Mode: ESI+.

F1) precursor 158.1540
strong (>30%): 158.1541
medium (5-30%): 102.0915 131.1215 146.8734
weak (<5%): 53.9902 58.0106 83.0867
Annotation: Likely formula C9H19NO ([M+H]+, ion C9H20NO+). Retention 1631 s.

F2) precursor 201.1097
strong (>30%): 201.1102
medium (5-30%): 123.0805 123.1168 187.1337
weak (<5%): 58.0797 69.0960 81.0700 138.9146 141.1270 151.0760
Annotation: Ion formula probably C8H18NaO4+. The call may need more than this one scan. Retention 1630 s.

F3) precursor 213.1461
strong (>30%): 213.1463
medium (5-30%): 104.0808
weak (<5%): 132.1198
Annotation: Ion formula C10H22NaO3+; adduct and structure open. Another ion of the same compound would help confirm this. Retention 1630 s.

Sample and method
Source given for the study: environmental samples
Study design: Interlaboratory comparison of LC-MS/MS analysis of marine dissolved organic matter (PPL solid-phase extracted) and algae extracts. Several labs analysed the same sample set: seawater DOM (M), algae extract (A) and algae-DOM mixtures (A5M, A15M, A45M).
Extract: PPL solid-phase extraction
Material: algae extract 5% in marine DOM
Method: laboratory 24
Project: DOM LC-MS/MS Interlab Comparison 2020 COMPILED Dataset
